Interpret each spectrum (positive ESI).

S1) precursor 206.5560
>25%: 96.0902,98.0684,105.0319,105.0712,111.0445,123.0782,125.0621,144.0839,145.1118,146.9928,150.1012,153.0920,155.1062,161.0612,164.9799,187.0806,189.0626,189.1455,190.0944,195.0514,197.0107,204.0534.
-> Formula: undetermined. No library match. Retention 97 s.

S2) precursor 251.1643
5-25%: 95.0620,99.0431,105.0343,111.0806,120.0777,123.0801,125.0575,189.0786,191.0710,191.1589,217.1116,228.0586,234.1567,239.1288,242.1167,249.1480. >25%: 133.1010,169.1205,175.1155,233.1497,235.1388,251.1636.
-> C15H23O3+; most likely C15H22O3 as [M+H]+. No structure assigned. Much of the strong signal is not assigned to this ion. Retention 192 s.

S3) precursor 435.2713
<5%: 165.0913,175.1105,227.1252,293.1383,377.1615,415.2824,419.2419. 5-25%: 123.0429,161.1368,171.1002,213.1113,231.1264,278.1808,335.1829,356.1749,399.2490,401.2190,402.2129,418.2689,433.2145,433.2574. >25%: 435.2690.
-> Mass differences fit 2 H2O to 399.2490. Formula: undetermined. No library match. Retention 254 s.

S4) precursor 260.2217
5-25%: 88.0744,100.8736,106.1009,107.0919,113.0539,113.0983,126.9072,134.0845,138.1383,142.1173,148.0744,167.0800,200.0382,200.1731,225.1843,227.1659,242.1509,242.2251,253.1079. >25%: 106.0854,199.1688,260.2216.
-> Mass differences fit H2O + NH3 to 225.1843. Tentative composition C14H30NO3+. Retention 277 s.

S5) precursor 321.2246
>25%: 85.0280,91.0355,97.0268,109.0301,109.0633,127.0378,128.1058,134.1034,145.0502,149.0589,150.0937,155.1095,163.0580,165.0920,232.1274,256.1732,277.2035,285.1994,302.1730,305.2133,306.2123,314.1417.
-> Fragments with one fitting formula: 85.0280 C4H5O2+. Formula: undetermined. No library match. Retention 280 s.

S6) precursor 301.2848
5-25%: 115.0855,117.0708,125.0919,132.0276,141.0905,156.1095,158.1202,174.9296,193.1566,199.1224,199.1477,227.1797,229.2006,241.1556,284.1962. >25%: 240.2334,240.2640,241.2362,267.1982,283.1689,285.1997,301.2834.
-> Formula: undetermined. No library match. Retention 292 s.

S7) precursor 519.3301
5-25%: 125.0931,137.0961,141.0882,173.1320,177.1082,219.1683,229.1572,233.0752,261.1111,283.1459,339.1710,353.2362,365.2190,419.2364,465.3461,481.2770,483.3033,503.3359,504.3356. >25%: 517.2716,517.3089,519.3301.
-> Tentative composition C28H48NaO7+. Retention 296 s.

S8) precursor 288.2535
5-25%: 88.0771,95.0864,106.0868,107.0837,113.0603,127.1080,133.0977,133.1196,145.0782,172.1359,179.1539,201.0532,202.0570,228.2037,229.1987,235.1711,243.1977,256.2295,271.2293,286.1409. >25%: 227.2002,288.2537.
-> [M+H]+ of C16H33NO3; a weak lead is Lauryl diethanolamide, CCCCCCCCCCCC(=O)N(CCO)CCO or something close to it. Retention 304 s.

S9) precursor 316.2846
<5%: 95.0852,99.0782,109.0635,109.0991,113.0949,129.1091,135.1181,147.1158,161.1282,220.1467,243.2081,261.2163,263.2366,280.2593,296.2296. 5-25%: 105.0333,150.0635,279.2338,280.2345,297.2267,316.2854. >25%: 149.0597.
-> Tentative composition C18H38NO3+. Retention 317 s.

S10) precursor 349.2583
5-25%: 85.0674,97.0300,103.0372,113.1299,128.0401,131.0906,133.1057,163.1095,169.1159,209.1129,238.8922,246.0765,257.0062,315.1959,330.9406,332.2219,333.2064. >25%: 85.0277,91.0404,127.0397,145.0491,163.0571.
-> C18H37O6+; most likely C18H36O6 as [M+H]+. No structure assigned. Much of the strong signal is not assigned to this ion. Retention 322 s.

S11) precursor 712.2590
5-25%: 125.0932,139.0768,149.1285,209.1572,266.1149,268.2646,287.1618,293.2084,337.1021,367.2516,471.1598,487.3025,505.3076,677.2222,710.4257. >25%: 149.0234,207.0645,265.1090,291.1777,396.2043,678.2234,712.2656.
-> Mass differences fit H2O + NH3 to 677.2222. Formula: undetermined. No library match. Retention 326 s.

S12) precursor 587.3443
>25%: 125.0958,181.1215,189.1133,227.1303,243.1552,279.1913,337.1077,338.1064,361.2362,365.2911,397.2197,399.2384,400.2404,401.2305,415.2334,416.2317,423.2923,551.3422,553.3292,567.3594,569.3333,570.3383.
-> Mass differences fit H2O to 569.3333. Formula: undetermined. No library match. Retention 343 s.

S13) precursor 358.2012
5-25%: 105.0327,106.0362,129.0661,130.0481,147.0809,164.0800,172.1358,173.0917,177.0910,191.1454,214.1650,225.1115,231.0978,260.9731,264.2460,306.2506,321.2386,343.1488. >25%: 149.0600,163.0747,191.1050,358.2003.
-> Tentative composition C21H28NO4+. Retention 345 s.

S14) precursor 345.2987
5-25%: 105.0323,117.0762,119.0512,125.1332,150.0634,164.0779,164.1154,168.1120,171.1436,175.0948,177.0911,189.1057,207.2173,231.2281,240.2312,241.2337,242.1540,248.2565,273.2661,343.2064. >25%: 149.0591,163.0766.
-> Fragments with one fitting formula: 125.1332 C9H17+. Formula: undetermined. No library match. Retention 345 s.

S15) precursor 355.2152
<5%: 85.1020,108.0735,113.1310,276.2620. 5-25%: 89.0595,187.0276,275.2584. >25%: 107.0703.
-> Mass differences fit SO3 to 275.2584. Likely 2-(2-dodecoxyethoxy)ethyl hydrogen sulfate, CCCCCCCCCCCCOCCOCCOS(=O)(=O)O or a close isomer (C16H34O6S, [M+H]+). Class: Organic sulfuric acids and derivatives. Retention 354 s.
Ranked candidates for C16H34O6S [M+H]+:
2-(2-dodecoxyethoxy)ethyl hydrogen sulfate, CCCCCCCCCCCCOCCOCCOS(=O)(=O)O (0.76)
not listed (0.24)

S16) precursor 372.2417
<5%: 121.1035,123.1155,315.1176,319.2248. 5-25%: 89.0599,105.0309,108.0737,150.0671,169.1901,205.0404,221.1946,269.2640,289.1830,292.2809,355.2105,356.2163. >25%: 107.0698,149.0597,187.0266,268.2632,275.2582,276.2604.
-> [M+NH4]+ of C16H34O6S; a weak lead is 2-(2-dodecoxyethoxy)ethyl hydrogen sulfate, CCCCCCCCCCCCOCCOCCOS(=O)(=O)O or something close to it. Class: Organic sulfuric acids and derivatives. Retention 354 s.
Ranked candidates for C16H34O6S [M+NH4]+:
2-(2-dodecoxyethoxy)ethyl hydrogen sulfate, CCCCCCCCCCCCOCCOCCOS(=O)(=O)O (0.59)
not listed (0.41)

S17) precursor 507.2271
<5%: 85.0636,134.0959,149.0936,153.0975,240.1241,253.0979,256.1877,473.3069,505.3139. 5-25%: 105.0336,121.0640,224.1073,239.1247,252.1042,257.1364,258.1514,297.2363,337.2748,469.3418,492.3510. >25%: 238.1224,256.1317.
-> Likely Asperphenamate, O=C(NC(COC(=O)C(Cc1ccccc1)NC(=O)c1ccccc1)Cc1ccccc1)c1ccccc1 (C32H30N2O4, [M+H]+). Class: Carboxylic acids and derivatives. Retention 356 s.
Ranked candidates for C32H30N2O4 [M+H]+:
Asperphenamate, O=C(NC(COC(=O)C(Cc1ccccc1)NC(=O)c1ccccc1)Cc1ccccc1)c1ccccc1 (0.89)
not listed (0.11)

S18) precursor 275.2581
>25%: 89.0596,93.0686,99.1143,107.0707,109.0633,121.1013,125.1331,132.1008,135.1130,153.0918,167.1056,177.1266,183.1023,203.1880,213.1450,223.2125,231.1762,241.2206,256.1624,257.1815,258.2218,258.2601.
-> Tentative composition C16H35O3+. Much of the strong signal is not assigned to this ion. Retention 357 s.

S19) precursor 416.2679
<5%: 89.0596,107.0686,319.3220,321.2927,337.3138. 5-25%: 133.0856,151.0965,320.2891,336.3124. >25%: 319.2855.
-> [M+NH4]+ of C18H38O7S; a weak lead is 2-[2-(2-dodecoxyethoxy)ethoxy]ethyl hydrogen sulfate, CCCCCCCCCCCCOCCOCCOCCOS(=O)(=O)O or something close to it. Retention 361 s.
Ranked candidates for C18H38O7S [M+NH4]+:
2-[2-(2-dodecoxyethoxy)ethoxy]ethyl hydrogen sulfate, CCCCCCCCCCCCOCCOCCOCCOS(=O)(=O)O (0.64)
not listed (0.36)

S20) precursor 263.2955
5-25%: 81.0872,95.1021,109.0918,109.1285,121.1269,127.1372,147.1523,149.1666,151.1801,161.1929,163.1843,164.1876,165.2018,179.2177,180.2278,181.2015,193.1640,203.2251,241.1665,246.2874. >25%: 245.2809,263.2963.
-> Formula: undetermined. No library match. Retention 379 s.

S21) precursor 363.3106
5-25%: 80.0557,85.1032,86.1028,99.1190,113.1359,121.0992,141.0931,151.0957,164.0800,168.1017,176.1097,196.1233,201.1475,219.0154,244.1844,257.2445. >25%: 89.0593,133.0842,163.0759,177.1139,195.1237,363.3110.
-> The ion is C20H43O5+. Retention 408 s.

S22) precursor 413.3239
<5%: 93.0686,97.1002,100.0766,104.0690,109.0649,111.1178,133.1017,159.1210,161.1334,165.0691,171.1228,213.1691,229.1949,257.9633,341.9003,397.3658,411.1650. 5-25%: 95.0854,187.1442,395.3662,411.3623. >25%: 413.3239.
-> Fragments with one fitting formula: 161.1334 C12H17+, 133.1017 C10H13+, 100.0766 C5H10NO+, 97.1002 C7H13+, 95.0854 C7H11+. Formula: undetermined. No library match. Retention 451 s.

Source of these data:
Organism or sample type: Homo sapiens
Instrument: maXis
Preparation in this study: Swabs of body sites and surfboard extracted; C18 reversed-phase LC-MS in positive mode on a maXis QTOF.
Material: skin swab: Naval
Method: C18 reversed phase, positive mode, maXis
Project: Surferbiome Ireland
